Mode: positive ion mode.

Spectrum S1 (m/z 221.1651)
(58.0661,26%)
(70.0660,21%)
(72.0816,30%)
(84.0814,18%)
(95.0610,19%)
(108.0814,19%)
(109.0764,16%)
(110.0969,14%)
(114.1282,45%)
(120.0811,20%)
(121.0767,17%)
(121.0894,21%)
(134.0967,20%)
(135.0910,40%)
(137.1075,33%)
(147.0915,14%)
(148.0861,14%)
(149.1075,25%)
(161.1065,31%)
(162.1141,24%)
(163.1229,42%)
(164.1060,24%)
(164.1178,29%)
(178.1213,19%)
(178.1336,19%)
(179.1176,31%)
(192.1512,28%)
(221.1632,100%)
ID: Fragments with one fitting formula: 149.1075 C9H13N2+, 137.1075 C8H13N2+, 121.0767 C7H9N2+, 114.1282 C7H16N+, 110.0969 C7H12N+, 109.0764 C6H9N2+, 108.0814 C7H10N+, 95.0610 C5H7N2+, 84.0814 C5H10N+, 72.0816 C4H10N+, 70.0660 C4H8N+, 58.0661 C3H8N+. Possible markers: 84.0814 (lysine or pipecolate immonium), 70.0660 (proline immonium). The spectrum may be mixed. Elutes at 1140 s. Energy setting: 40.

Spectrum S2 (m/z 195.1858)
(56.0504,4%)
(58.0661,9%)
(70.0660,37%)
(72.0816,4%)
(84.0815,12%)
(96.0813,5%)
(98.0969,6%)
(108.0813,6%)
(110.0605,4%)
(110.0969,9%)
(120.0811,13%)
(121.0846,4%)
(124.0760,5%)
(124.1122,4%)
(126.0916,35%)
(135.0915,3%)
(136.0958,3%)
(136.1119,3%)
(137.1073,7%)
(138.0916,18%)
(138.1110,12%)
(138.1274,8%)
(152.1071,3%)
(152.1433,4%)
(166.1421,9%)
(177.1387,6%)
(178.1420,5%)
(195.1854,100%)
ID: Best ion formula, uncertain: C12H23N2+. The call may need more than this one scan. The spectrum may be mixed. Elutes at 1141 s. Energy setting: 40.

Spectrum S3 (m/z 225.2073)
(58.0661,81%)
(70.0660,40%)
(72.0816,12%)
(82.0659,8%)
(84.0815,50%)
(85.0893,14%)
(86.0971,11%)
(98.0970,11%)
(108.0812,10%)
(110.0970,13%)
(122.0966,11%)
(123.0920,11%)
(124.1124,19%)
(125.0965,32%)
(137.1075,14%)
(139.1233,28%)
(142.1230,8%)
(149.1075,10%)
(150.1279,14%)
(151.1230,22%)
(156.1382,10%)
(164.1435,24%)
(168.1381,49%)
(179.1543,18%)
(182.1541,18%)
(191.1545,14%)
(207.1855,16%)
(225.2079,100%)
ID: Best ion formula, uncertain: C12H25N4+. Another ion of the same compound would help confirm this. Confidence 0.88. The spectrum may be mixed. Elutes at 1140 s. Energy setting: 40.
Peak formulas, by exact mass: 58.0661: C3H8N+; 70.0660: C4H8N+; 72.0816: C4H10N+; 82.0659: C5H8N+; 84.0815: C5H10N+; 86.0971: C5H12N+; 98.0970: C6H12N+; 108.0812: C7H10N+; 110.0970: C7H12N+; 123.0920: C7H11N2+; 124.1124: C8H14N+; 137.1075: C8H13N2+ (C4H12N2 lost); 139.1233: C8H15N2+ (C4H10N2 lost); 150.1279: C10H16N+ (C2H9N3 lost); 151.1230: C9H15N2+ (C3H10N2 lost); 164.1435: C11H18N+ (CH7N3 lost); 179.1543: C11H19N2+ (CH6N2 lost); 225.2079: C12H25N4+ precursor

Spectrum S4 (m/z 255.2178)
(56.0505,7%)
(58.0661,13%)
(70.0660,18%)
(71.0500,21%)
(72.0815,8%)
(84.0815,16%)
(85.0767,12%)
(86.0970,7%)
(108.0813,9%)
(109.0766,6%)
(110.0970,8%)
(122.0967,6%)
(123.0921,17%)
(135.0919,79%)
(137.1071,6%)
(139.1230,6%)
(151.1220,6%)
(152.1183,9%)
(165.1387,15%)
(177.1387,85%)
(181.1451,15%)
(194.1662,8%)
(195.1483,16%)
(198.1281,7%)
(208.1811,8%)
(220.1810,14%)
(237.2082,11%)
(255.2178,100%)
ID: Best ion formula, uncertain: C13H27N4O+. Another ion of the same compound would help confirm this. Confidence 0.63. The spectrum may be mixed. Elutes at 1140 s. Energy setting: 40.
Peak formulas, by exact mass: 56.0505: C3H6N+; 58.0661: C3H8N+; 70.0660: C4H8N+; 71.0500: C4H7O+; 72.0815: C4H10N+; 84.0815: C5H10N+; 85.0767: C4H9N2+; 86.0970: C5H12N+; 108.0813: C7H10N+; 109.0766: C6H9N2+; 110.0970: C7H12N+; 123.0921: C7H11N2+; 137.1071: C8H13N2+; 139.1230: C8H15N2+; 152.1183: C8H14N3+; 165.1387: C10H17N2+ (C3H10N2O lost); 177.1387: C11H17N2+ (C2H10N2O lost); 181.1451: C9H17N4+ (C4H10O lost); 194.1662: C11H20N3+ (C2H7NO lost); 208.1811: C12H22N3+ (CH5NO lost); 237.2082: C13H25N4+ (H2O lost); 255.2178: C13H27N4O+ precursor

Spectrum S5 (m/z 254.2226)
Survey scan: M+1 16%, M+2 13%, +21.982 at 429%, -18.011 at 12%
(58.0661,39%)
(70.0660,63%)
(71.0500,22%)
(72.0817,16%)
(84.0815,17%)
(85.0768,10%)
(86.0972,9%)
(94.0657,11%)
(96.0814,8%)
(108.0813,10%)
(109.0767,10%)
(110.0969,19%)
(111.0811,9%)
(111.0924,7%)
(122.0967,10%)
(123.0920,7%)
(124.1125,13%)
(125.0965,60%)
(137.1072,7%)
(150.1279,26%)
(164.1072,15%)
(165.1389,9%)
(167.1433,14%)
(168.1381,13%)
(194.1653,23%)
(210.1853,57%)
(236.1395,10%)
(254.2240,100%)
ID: Fragments with one fitting formula: 165.1389 C10H17N2+, 150.1279 C10H16N+, 125.0965 C8H13O+, 124.1125 C8H14N+, 123.0920 C7H11N2+, 111.0924 C6H11N2+, 111.0811 C7H11O+, 110.0969 C7H12N+, 109.0767 C6H9N2+, 108.0813 C7H10N+, 96.0814 C6H10N+, 94.0657 C6H8N+, 86.0972 C5H12N+, 85.0768 C4H9N2+, 84.0815 C5H10N+, 72.0817 C4H10N+, 71.0500 C4H7O+, 70.0660 C4H8N+, 58.0661 C3H8N+. Possible markers: 84.0815 (lysine or pipecolate immonium), 70.0660 (proline immonium). Elutes at 1140 s. Energy setting: 40.

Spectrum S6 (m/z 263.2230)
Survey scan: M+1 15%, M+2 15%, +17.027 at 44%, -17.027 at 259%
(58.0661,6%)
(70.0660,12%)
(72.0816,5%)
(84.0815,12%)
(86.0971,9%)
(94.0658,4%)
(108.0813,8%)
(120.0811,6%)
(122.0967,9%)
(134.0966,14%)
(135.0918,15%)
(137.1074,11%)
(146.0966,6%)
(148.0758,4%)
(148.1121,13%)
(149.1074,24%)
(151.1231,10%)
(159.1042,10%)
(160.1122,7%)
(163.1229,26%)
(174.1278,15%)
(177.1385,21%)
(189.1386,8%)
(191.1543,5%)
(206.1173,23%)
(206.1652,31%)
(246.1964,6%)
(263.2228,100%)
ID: Mass differences fit NH3 to 246.1964. Fragments with one fitting formula: 146.0966 C10H12N+, 137.1074 C8H13N2+, 108.0813 C7H10N+, 94.0658 C6H8N+, 86.0971 C5H12N+, 84.0815 C5H10N+, 72.0816 C4H10N+, 70.0660 C4H8N+, 58.0661 C3H8N+. Possible markers: 86.0971 (leucine or isoleucine immonium), 84.0815 (lysine or pipecolate immonium), 70.0660 (proline immonium). Elutes at 1140 s. Energy setting: 40.

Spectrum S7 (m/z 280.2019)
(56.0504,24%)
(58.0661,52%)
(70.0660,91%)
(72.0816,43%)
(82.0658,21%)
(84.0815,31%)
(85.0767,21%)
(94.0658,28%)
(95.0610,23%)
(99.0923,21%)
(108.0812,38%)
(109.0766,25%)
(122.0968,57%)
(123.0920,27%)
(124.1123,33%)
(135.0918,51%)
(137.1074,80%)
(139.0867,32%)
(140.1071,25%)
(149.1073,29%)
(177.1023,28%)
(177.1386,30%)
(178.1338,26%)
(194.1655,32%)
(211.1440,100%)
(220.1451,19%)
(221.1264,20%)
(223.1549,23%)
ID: Fragments with one fitting formula: 137.1074 C8H13N2+, 124.1123 C8H14N+, 123.0920 C7H11N2+, 109.0766 C6H9N2+, 108.0812 C7H10N+, 99.0923 C5H11N2+, 95.0610 C5H7N2+, 94.0658 C6H8N+, 85.0767 C4H9N2+, 84.0815 C5H10N+, 82.0658 C5H8N+, 72.0816 C4H10N+, 70.0660 C4H8N+, 58.0661 C3H8N+, 56.0504 C3H6N+. Possible markers: 84.0815 (lysine or pipecolate immonium), 70.0660 (proline immonium). The spectrum may be mixed. Elutes at 1138 s. Energy setting: 40.

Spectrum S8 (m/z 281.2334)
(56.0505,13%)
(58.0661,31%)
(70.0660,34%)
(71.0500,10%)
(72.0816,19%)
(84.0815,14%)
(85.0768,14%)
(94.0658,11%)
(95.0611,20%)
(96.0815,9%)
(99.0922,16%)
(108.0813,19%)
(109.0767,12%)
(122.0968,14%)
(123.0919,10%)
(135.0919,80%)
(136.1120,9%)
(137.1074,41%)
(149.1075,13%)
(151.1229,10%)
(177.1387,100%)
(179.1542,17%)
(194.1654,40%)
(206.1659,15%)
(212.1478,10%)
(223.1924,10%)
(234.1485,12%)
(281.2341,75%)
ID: Fragments with one fitting formula: 149.1075 C9H13N2+, 137.1074 C8H13N2+, 123.0919 C7H11N2+, 109.0767 C6H9N2+, 108.0813 C7H10N+, 99.0922 C5H11N2+, 96.0815 C6H10N+, 95.0611 C5H7N2+, 94.0658 C6H8N+, 85.0768 C4H9N2+, 84.0815 C5H10N+, 72.0816 C4H10N+, 71.0500 C4H7O+, 70.0660 C4H8N+, 58.0661 C3H8N+. Possible markers: 70.0660 (proline immonium). The spectrum may be mixed. Elutes at 1138 s. Energy setting: 40.

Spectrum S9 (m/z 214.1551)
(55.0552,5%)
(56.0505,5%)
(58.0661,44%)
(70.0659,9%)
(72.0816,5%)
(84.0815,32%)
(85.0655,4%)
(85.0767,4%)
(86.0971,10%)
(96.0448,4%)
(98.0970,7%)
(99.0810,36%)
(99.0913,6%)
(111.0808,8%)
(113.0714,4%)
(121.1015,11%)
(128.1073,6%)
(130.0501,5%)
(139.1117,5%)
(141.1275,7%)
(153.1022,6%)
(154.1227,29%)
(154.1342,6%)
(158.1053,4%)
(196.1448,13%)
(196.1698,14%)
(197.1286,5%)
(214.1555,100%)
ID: Best ion formula, uncertain: C10H20N3O2+. Confidence 0.76. The spectrum may be mixed. Elutes at 1138 s. Energy setting: 40.
Peak formulas, by exact mass: 55.0552: C4H7+; 56.0505: C3H6N+; 58.0661: C3H8N+; 70.0659: C4H8N+; 72.0816: C4H10N+; 84.0815: C5H10N+; 85.0655: C5H9O+; 85.0767: C4H9N2+; 86.0971: C5H12N+; 96.0448: C5H6NO+; 98.0970: C6H12N+; 99.0810: C6H11O+; 99.0913: C5H11N2+; 111.0808: C7H11O+; 113.0714: C5H9N2O+; 121.1015: C9H13+ (CH7N3O2 lost); 128.1073: C7H14NO+ (C3H6N2O lost); 139.1117: C9H15O+ (CH5N3O lost); 141.1275: C9H17O+ (CH3N3O lost); 153.1022: C8H13N2O+ (C2H7NO lost); 154.1227: C9H16NO+ (CH4N2O lost); 154.1342: C8H16N3+ (C2H4O2 lost); 196.1448: C10H18N3O+ (H2O lost); 197.1286: C10H17N2O2+ (NH3 lost); 214.1555: C10H20N3O2+ precursor

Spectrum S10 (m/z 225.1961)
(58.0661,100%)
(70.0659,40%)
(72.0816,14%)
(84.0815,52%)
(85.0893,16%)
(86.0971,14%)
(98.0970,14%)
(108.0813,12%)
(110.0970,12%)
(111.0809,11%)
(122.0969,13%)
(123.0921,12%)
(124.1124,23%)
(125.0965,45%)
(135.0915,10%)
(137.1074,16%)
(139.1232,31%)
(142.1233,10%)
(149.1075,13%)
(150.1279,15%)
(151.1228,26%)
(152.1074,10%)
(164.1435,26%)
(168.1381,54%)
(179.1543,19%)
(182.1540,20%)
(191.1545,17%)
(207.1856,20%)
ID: Best ion formula, uncertain: C13H25N2O+. The call may need more than this one scan. Confidence 0.82. The spectrum may be mixed. Elutes at 1139 s. Energy setting: 40.
Peak formulas, by exact mass: 58.0661: C3H8N+; 70.0659: C4H8N+; 72.0816: C4H10N+; 84.0815: C5H10N+; 86.0971: C5H12N+; 98.0970: C6H12N+; 108.0813: C7H10N+; 110.0970: C7H12N+; 111.0809: C7H11O+; 123.0921: C7H11N2+; 124.1124: C8H14N+; 125.0965: C8H13O+; 137.1074: C8H13N2+ (C5H12O lost); 139.1232: C8H15N2+ (C5H10O lost); 142.1233: C8H16NO+ (C5H9N lost); 150.1279: C10H16N+ (C3H9NO lost); 151.1228: C9H15N2+ (C4H10O lost); 152.1074: C9H14NO+ (C4H11N lost); 164.1435: C11H18N+ (C2H7NO lost); 179.1543: C11H19N2+ (C2H6O lost); 182.1540: C11H20NO+ (C2H5N lost); 191.1545: C12H19N2+ (CH6O lost)

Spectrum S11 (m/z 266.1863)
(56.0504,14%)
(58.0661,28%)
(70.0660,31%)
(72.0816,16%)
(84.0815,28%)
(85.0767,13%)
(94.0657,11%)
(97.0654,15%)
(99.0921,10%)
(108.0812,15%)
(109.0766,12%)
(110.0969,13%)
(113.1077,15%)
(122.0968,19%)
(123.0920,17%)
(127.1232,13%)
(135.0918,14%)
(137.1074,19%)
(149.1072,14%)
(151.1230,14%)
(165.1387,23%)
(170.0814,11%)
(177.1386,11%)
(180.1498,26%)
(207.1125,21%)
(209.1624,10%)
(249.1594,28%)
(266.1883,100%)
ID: Mass differences fit C3H9N to 207.1125. Tentative formulas, best first: C14H24N3O2+ (score 0.92, explains 69%). Top candidate: [M+H]+ of C14H23N3O2. Under C14H24N3O2+: fragment formulas: 180.1498 C10H18N3+, 177.1386 C11H17N2+, 165.1387 C10H17N2+, 151.1230 C9H15N2+, 149.1072 C9H13N2+, 137.1074 C8H13N2+, 127.1232 C7H15N2+, 123.0920 C7H11N2+, 113.1077 C6H13N2+, 110.0969 C7H12N+, 109.0766 C6H9N2+, 108.0812 C7H10N+, 99.0921 C5H11N2+, 97.0654 C6H9O+, 94.0657 C6H8N+, 85.0767 C4H9N2+, 84.0815 C5H10N+, 72.0816 C4H10N+, 70.0660 C4H8N+, 58.0661 C3H8N+, 56.0504 C3H6N+. The spectrum may be mixed. Elutes at 1138 s. Energy setting: 40.

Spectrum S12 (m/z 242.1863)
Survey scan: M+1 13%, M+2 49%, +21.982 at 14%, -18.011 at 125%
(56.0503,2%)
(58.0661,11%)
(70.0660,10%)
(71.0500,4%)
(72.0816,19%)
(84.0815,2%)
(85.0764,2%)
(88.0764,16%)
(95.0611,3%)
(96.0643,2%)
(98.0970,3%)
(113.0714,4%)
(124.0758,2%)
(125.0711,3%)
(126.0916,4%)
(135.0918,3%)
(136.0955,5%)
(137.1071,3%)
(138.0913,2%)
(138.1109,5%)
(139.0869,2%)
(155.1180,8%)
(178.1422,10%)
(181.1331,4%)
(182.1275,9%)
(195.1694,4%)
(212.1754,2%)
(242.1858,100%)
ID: Mass differences fit CH2O to 212.1754. Tentative formulas, best first: C12H24N3O2+ (score 0.86, explains 62%). Top candidate: [M+H]+ of C12H23N3O2. Under C12H24N3O2+: peaks explained: 155.1180 C8H15N2O+, 139.0869 C7H11N2O+, 138.0913 C8H12NO+, 137.1071 C8H13N2+, 126.0916 C7H12NO+, 125.0711 C6H9N2O+, 124.0758 C7H10NO+, 113.0714 C5H9N2O+, 98.0970 C6H12N+, 95.0611 C5H7N2+, 88.0764 C4H10NO+, 85.0764 C4H9N2+, 84.0815 C5H10N+, 72.0816 C4H10N+, 71.0500 C4H7O+, 70.0660 C4H8N+, 58.0661 C3H8N+, 56.0503 C3H6N+. Elutes at 1140 s. Energy setting: 40.

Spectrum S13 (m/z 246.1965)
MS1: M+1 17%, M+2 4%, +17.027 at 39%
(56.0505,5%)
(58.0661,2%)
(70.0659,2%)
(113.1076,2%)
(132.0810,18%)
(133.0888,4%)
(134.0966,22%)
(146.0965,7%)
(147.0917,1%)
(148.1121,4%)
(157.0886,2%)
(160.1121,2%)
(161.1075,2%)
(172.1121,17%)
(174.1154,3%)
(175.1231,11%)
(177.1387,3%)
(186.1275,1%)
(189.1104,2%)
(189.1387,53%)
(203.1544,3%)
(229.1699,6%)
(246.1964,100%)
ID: Best ion formula, uncertain: C15H24N3+. Confidence 0.78. Elutes at 1139 s. Energy setting: 40.
Peak formulas, by exact mass: 56.0505: C3H6N+; 70.0659: C4H8N+; 113.1076: C6H13N2+; 132.0810: C9H10N+; 146.0965: C10H12N+; 148.1121: C10H14N+ (C5H10N2 lost); 172.1121: C12H14N+ (C3H10N2 lost); 175.1231: C11H15N2+ (C4H9N lost); 177.1387: C11H17N2+ (C4H7N lost); 189.1387: C12H17N2+ (C3H7N lost); 203.1544: C13H19N2+ (C2H5N lost); 246.1964: C15H24N3+ precursor

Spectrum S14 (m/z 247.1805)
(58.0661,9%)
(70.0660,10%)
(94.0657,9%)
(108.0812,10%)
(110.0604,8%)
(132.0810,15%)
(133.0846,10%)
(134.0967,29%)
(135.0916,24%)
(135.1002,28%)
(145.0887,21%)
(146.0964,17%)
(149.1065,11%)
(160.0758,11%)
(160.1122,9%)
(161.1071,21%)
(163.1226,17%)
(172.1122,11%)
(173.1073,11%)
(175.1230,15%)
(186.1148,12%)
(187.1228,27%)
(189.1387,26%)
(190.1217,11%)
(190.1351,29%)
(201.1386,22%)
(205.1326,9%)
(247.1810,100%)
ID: Best ion formula, uncertain: C15H23N2O+. Another ion of the same compound would help confirm this. Confidence 0.73. The spectrum may be mixed. Elutes at 1138 s. Energy setting: 40.
Peak formulas, by exact mass: 58.0661: C3H8N+; 70.0660: C4H8N+; 94.0657: C6H8N+; 108.0812: C7H10N+; 110.0604: C6H8NO+; 132.0810: C9H10N+; 145.0887: C10H11N+•; 146.0964: C10H12N+; 160.0758: C10H10NO+ (C5H13N lost); 160.1122: C11H14N+ (C4H9NO lost); 172.1122: C12H14N+ (C3H9NO lost); 173.1073: C11H13N2+ (C4H10O lost); 175.1230: C11H15N2+ (C4H8O lost); 189.1387: C12H17N2+ (C3H6O lost); 247.1810: C15H23N2O+ precursor

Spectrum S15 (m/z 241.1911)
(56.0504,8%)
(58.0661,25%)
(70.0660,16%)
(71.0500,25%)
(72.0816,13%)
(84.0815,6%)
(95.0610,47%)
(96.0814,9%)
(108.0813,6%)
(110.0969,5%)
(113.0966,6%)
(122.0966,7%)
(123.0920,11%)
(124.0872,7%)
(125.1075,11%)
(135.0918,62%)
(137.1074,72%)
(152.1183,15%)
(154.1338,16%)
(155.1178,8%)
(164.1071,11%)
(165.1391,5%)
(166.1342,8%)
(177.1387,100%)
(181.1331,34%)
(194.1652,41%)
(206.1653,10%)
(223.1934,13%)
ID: Best ion formula, uncertain: C13H25N2O2+. Another ion of the same compound would help confirm this. Confidence 0.81. The spectrum may be mixed. Elutes at 1140 s. Energy setting: 40.
Peak formulas, by exact mass: 56.0504: C3H6N+; 58.0661: C3H8N+; 70.0660: C4H8N+; 71.0500: C4H7O+; 72.0816: C4H10N+; 84.0815: C5H10N+; 95.0610: C5H7N2+; 96.0814: C6H10N+; 108.0813: C7H10N+; 110.0969: C7H12N+; 113.0966: C7H13O+; 123.0920: C7H11N2+; 125.1075: C7H13N2+; 137.1074: C8H13N2+; 155.1178: C8H15N2O+ (C5H10O lost); 164.1071: C10H14NO+ (C3H11NO lost); 165.1391: C10H17N2+ (C3H8O2 lost); 177.1387: C11H17N2+ (C2H8O2 lost)

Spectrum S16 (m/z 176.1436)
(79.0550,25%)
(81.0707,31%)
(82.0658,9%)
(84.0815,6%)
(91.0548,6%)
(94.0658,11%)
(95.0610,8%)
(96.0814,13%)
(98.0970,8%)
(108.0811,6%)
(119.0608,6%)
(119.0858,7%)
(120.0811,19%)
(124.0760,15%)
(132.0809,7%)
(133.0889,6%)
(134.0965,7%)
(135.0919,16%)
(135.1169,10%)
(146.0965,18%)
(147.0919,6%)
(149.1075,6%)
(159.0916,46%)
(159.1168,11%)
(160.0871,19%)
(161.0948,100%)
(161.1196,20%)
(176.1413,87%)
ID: Composition C12H18N+; not identified further. A better scan would help confirm this. The spectrum may be mixed. Elutes at 1140 s. Energy setting: 40.

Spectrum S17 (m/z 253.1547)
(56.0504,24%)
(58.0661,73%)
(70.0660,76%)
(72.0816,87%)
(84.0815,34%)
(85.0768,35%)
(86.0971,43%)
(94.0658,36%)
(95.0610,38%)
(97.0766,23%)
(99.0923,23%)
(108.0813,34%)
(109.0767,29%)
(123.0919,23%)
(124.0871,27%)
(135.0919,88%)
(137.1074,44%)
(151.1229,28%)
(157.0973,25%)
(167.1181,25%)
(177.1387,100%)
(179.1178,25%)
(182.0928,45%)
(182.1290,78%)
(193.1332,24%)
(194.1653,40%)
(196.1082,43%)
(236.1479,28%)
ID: Fragments with one fitting formula: 123.0919 C7H11N2+, 109.0767 C6H9N2+, 108.0813 C7H10N+, 99.0923 C5H11N2+, 97.0766 C5H9N2+, 95.0610 C5H7N2+, 94.0658 C6H8N+, 86.0971 C5H12N+, 85.0768 C4H9N2+, 84.0815 C5H10N+, 72.0816 C4H10N+, 70.0660 C4H8N+, 58.0661 C3H8N+, 56.0504 C3H6N+. Possible markers: 86.0971 (leucine or isoleucine immonium), 84.0815 (lysine or pipecolate immonium), 70.0660 (proline immonium). The spectrum may be mixed. Elutes at 1139 s. Energy setting: 40.

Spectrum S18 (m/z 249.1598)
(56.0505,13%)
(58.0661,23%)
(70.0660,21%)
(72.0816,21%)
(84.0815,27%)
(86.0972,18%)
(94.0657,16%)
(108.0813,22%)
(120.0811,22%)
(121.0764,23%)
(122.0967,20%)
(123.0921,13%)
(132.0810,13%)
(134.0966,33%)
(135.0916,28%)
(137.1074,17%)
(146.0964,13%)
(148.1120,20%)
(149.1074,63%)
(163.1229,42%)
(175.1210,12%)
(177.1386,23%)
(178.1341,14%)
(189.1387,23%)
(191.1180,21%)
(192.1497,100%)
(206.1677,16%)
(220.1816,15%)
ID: Fragments with one fitting formula: 132.0810 C9H10N+, 123.0921 C7H11N2+, 121.0764 C7H9N2+, 108.0813 C7H10N+, 94.0657 C6H8N+, 86.0972 C5H12N+, 84.0815 C5H10N+, 72.0816 C4H10N+, 70.0660 C4H8N+, 58.0661 C3H8N+, 56.0505 C3H6N+. Possible markers: 86.0972 (leucine or isoleucine immonium), 84.0815 (lysine or pipecolate immonium), 70.0660 (proline immonium). The spectrum may be mixed. Elutes at 1139 s. Energy setting: 40.

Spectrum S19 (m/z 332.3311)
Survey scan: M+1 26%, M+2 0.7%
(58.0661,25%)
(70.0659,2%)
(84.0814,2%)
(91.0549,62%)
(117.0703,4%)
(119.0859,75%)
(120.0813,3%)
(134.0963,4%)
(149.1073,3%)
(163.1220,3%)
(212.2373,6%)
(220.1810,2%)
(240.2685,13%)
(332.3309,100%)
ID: Tentative formulas, best first: C23H42N+ (score 0.81, explains 61%). Under C23H42N+: main product ions: 119.0859 C9H11+, 117.0703 C9H9+, 91.0549 C7H7+, 58.0661 C3H8N+. Elutes at 1140 s. Energy setting: 40.

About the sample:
Sample origin: Mus musculus
Instrument: Thermo Q Exactive Plus Orbitrap
Treatment: sham surgery (control)
Material: heart
Genotype: Fgf21 floxed control (wild type)
Time: 8 weeks post-surgery
Method: positive ion mode, reversed phase C18
Run details: sample source: Heart
Dataset: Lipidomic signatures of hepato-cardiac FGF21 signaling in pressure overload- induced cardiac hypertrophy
